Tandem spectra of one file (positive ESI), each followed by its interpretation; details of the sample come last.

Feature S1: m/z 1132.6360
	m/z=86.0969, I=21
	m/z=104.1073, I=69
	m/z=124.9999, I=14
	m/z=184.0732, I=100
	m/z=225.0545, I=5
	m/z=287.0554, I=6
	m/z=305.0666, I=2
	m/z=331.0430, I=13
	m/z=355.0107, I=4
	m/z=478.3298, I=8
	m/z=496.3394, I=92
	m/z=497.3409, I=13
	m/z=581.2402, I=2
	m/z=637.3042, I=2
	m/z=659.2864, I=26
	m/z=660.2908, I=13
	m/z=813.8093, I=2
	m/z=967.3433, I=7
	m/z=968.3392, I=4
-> Low-mass fragments fit 104.1073 C5H14NO+, 86.0969 C5H12N+. No confident formula. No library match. Observed at 101 s.

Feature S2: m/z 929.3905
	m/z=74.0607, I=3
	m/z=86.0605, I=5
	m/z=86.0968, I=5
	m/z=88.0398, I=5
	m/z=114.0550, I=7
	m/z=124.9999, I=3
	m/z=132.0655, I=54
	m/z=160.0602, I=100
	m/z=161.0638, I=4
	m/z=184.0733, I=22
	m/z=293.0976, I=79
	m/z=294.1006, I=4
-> Low-mass fragments fit 132.0655 C5H10NO3+, 114.0550 C5H8NO2+, 88.0398 C3H6NO2+, 86.0968 C5H12N+, 86.0605 C4H8NO+. No confident formula. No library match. Observed at 104 s.

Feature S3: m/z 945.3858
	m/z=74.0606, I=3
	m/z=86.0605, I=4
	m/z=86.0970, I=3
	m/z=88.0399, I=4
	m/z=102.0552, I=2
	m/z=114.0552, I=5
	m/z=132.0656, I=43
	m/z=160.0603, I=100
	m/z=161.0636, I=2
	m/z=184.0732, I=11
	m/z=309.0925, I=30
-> Low-mass fragments fit 132.0656 C5H10NO3+, 114.0552 C5H8NO2+. No confident formula. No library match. Observed at 104 s.

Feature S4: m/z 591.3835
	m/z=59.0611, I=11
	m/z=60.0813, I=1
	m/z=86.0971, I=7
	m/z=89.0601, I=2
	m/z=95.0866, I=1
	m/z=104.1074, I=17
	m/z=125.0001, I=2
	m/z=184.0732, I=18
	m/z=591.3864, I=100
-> Low-mass fragments fit 104.1074 C5H14NO+, 95.0866 C7H11+, 89.0601 C4H9O2+, 86.0971 C5H12N+, 60.0813 C3H10N+, 59.0611 C2H7N2+. No confident formula. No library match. Observed at 104 s.

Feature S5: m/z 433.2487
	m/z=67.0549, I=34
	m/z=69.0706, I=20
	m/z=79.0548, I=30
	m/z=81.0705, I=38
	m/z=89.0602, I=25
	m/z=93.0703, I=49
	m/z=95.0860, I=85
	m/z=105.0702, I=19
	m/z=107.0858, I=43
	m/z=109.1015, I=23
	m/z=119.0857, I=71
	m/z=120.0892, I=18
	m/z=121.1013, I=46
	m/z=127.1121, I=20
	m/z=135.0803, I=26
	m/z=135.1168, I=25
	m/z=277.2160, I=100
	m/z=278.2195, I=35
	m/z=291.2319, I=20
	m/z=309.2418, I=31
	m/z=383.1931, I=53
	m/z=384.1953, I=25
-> Low-mass fragments fit 135.1168 C10H15+, 121.1013 C9H13+, 119.0857 C9H11+, 109.1015 C8H13+, 107.0858 C8H11+, 105.0702 C8H9+, 95.0860 C7H11+, 93.0703 C7H9+, 89.0602 C4H9O2+, 81.0705 C6H9+, 79.0548 C6H7+, 69.0706 C5H9+, 67.0549 C5H7+. No confident formula. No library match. Observed at 106 s.

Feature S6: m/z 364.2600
	m/z=67.0549, I=52 = C5H7+
	m/z=69.0706, I=16 = C5H9+
	m/z=81.0705, I=71 = C6H9+
	m/z=83.0861, I=10 = C6H11+
	m/z=93.0704, I=11 = C7H9+
	m/z=95.0860, I=73 = C7H11+
	m/z=97.1016, I=13 = C7H13+
	m/z=107.0858, I=13 = C8H11+
	m/z=109.1015, I=35 = C8H13+
	m/z=117.0549, I=13 = C5H9O3+
	m/z=121.1015, I=14 = C9H13+
	m/z=123.1169, I=23 = C9H15+
	m/z=135.1170, I=11 = C10H15+
	m/z=137.1325, I=12 = C10H17+
	m/z=151.1478, I=8 = C11H19+
	m/z=179.0911, I=8
	m/z=243.2107, I=11
	m/z=261.2212, I=12
	m/z=279.2316, I=100
	m/z=280.2349, I=12
	m/z=293.2477, I=15
	m/z=347.2345, I=15 = C19H36ClO3+ loss of NH3
-> Ion formula probably C19H39ClNO3+. This ion alone may not settle the call. Observed at 112 s.

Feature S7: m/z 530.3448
	m/z=57.0707, I=14 = C4H9+
	m/z=59.0611, I=21
	m/z=71.0862, I=13 = C5H11+
	m/z=85.0654, I=12 = C5H9O+
	m/z=85.1017, I=10 = C6H13+
	m/z=86.0971, I=7
	m/z=88.1127, I=8
	m/z=91.0546, I=11 = C7H7+
	m/z=104.1072, I=19
	m/z=111.0811, I=9 = C7H11O+
	m/z=119.0858, I=100 = C9H11+
	m/z=133.0652, I=14 = C9H9O+
	m/z=133.1012, I=96 = C10H13+
	m/z=134.1042, I=10
	m/z=149.0961, I=25 = C10H13O+
	m/z=153.0908, I=9 = C9H13O2+
	m/z=171.1013, I=17 = C9H15O3+
	m/z=189.1120, I=21 = C9H17O4+
	m/z=326.2617, I=9
	m/z=337.2016, I=10 = C19H29O5+
	m/z=471.2838, I=12
	m/z=485.2885, I=15 = C29H41O6+ loss of C2H7N
-> Ion C31H48NO6+, likely [M+NH4]+ of C31H44O6; structure open. Class: Benzene and substituted derivatives. This scan alone may not settle the call. Observed at 116 s.

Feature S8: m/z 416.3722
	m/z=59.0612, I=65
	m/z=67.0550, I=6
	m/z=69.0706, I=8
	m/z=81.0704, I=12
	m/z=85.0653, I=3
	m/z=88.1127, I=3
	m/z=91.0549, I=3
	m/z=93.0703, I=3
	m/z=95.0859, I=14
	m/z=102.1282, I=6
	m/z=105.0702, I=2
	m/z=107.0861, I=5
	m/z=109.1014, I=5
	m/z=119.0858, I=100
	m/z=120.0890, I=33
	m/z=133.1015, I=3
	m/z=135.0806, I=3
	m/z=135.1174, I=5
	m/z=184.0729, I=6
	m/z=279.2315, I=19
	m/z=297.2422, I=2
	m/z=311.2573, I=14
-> Low-mass fragments fit 119.0858 C9H11+, 109.1014 C8H13+, 107.0861 C8H11+, 102.1282 C6H16N+, 95.0859 C7H11+, 81.0704 C6H9+, 69.0706 C5H9+, 67.0550 C5H7+, 59.0612 C2H7N2+. No confident formula. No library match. Observed at 116 s.

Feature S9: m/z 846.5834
	m/z=60.0815, I=3
	m/z=86.0970, I=20 = C5H12N+
	m/z=89.0602, I=4
	m/z=95.0161, I=3
	m/z=124.9999, I=12 = C2H6O4P+
	m/z=147.0472, I=3
	m/z=184.0733, I=100
	m/z=185.0766, I=4
	m/z=846.5807, I=8 = C45H85NO11P+ precursor
-> Ion formula probably C45H85NO11P+. Class: Glycerophospholipids. This scan alone may not settle the call. Observed at 119 s.

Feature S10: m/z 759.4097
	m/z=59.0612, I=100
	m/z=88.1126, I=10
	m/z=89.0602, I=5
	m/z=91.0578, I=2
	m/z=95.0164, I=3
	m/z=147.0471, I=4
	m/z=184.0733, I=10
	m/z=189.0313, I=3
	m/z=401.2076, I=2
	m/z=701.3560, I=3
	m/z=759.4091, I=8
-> Low-mass fragments fit 88.1126 C5H14N+, 59.0612 C2H7N2+. No confident formula. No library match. Observed at 120 s.

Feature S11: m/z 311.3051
	m/z=57.0706, I=9 = C4H9+
	m/z=59.0499, I=4 = C3H7O+
	m/z=61.0405, I=2
	m/z=67.0550, I=4 = C5H7+
	m/z=69.0706, I=8 = C5H9+
	m/z=71.0862, I=10 = C5H11+
	m/z=81.0704, I=6 = C6H9+
	m/z=83.0861, I=10 = C6H11+
	m/z=85.1018, I=5 = C6H13+
	m/z=95.0859, I=4 = C7H11+
	m/z=100.1125, I=19 = C6H14N+
	m/z=103.0757, I=9
	m/z=109.1017, I=3 = C8H13+
	m/z=132.0656, I=4
	m/z=160.0601, I=5
	m/z=161.0644, I=2
	m/z=162.0652, I=4
	m/z=186.2216, I=20 = C12H28N+
	m/z=209.1183, I=3
	m/z=229.2272, I=27 = C13H29N2O+ loss of C6H10
	m/z=237.1124, I=2
	m/z=311.3054, I=100 = C19H39N2O+ precursor
-> [M+H]+ of C19H38N2O; probably 1-cyclohexyl-3-dodecylurea, CCCCCCCCCCCCNC(=O)NC1CCCCC1 or a near isomer. Class: Organic carbonic acids and derivatives. Observed at 127 s.
Chance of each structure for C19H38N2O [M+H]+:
- 1-cyclohexyl-3-dodecylurea, CCCCCCCCCCCCNC(=O)NC1CCCCC1, p=0.75
- other, p=0.25

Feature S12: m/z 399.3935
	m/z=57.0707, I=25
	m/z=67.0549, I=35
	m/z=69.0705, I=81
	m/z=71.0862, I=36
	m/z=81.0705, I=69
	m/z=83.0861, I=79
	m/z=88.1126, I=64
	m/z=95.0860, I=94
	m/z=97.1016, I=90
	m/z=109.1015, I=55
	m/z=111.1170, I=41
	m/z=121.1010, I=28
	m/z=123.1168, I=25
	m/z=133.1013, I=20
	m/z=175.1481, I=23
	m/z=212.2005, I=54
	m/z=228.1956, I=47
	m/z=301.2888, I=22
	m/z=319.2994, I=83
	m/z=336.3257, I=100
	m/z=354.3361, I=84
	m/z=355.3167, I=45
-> Mass differences fit C2H7N to 354.3361. Low-mass fragments fit 133.1013 C10H13+, 123.1168 C9H15+, 121.1010 C9H13+, 111.1170 C8H15+, 109.1015 C8H13+, 97.1016 C7H13+, 95.0860 C7H11+, 88.1126 C5H14N+, 83.0861 C6H11+, 81.0705 C6H9+, 71.0862 C5H11+, 69.0705 C5H9+, 67.0549 C5H7+, 57.0707 C4H9+. Tentative formulas, best first: C24H51N2O2+ (score 0.45, explains 89%). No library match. Observed at 128 s.

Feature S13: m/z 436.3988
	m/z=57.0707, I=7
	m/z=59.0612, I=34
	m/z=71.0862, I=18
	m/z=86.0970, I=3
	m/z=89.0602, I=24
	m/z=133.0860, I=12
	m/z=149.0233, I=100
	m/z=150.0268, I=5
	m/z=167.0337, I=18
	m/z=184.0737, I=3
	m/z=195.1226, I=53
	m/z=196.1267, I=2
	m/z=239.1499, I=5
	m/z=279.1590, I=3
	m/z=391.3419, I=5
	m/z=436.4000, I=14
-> Ion formula probably C24H54NO5+. Observed at 132 s.

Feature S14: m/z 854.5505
	m/z=60.0816, I=3
	m/z=86.0970, I=20 = C5H12N+
	m/z=89.0605, I=2
	m/z=95.0164, I=2
	m/z=104.1074, I=15 = C5H14NO+
	m/z=124.9999, I=11 = C2H6O4P+
	m/z=147.0469, I=2
	m/z=184.0733, I=100
	m/z=185.0769, I=7
	m/z=487.2792, I=3
	m/z=546.3537, I=6
	m/z=835.5423, I=3
	m/z=836.5403, I=7 = C46H79NO10P+ loss of H2O
	m/z=854.5468, I=4 = C46H81NO11P+ precursor
-> A weak lead: PC 38:6;O3, C46H80NO11P, [M+H]+. Observed at 132 s.

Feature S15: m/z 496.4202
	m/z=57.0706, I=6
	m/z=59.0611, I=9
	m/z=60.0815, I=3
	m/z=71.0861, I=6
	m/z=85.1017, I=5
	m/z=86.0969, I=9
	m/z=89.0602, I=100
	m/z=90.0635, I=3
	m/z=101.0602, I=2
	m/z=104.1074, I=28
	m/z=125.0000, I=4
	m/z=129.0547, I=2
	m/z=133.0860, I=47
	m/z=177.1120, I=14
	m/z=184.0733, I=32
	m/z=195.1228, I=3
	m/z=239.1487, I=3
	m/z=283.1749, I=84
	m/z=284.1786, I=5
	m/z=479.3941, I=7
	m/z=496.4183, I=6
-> Low-mass fragments fit 104.1074 C5H14NO+, 89.0602 C4H9O2+, 86.0969 C5H12N+, 71.0861 C5H11+, 59.0611 C2H7N2+, 57.0706 C4H9+. No confident formula. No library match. Observed at 133 s.

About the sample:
Source: Homo sapiens
Preparation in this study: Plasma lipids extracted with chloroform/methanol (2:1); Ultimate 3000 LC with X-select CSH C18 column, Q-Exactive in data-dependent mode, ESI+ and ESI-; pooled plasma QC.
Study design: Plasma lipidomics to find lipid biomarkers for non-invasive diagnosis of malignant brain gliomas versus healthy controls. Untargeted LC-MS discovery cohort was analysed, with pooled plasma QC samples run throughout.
Extract: chloroform/methanol (2:1)
Material: plasma
Data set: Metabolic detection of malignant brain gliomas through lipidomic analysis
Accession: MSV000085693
